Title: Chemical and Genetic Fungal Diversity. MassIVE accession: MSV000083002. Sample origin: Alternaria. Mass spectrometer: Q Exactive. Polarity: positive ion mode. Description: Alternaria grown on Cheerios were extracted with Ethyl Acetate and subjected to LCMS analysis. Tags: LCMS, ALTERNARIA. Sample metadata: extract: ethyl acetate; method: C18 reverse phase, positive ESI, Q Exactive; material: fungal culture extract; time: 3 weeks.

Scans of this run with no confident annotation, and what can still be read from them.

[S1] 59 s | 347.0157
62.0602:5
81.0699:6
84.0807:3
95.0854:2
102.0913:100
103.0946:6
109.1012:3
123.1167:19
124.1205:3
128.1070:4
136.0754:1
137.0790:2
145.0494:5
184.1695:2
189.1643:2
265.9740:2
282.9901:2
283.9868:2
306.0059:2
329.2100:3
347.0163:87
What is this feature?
Low-mass fragments fit 123.1167 C9H15+, 102.0913 C5H12NO+, 81.0699 C6H9+, 62.0602 C2H8NO+.

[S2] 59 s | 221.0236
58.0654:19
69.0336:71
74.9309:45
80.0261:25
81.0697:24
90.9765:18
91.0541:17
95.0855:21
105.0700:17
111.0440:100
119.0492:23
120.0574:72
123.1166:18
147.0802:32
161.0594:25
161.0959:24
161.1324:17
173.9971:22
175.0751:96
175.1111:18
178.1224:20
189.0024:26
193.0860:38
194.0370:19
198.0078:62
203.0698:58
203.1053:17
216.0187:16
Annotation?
Low-mass fragments fit 69.0336 C4H5O+, 58.0654 C3H8N+.

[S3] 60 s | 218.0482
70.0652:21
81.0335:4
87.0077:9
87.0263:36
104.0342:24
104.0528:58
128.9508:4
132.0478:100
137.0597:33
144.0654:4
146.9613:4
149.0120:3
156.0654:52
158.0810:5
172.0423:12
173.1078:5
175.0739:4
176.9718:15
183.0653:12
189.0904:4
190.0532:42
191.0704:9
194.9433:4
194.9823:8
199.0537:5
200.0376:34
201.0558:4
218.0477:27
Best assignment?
Ion formula probably C8H12NO4S+. Confidence 0.78.
Annotated peaks: 70.0652 C4H8N+ (C4H4O4S lost); 87.0077 C3H3O3+ (C5H9NOS lost); 87.0263 C4H7S+ (C4H5NO4 lost); 104.0342 C3H6NO3+ (C5H6OS lost); 104.0528 C4H10NS+ (C4H2O4 lost); 132.0478 C5H10NOS+ (C3H2O3 lost); 137.0597 C8H9O2+ (H3NO2S lost); 144.0654 C6H10NO3+ (C2H2OS lost); 156.0654 C7H10NO3+ (CH2OS lost); 158.0810 C7H12NO3+ (COS lost); 172.0423 C7H10NO2S+ (CH2O2 lost); 190.0532 C7H12NO3S+ (CO lost); 200.0376 C8H10NO3S+ (H2O lost); 218.0477 C8H12NO4S+ (precursor)
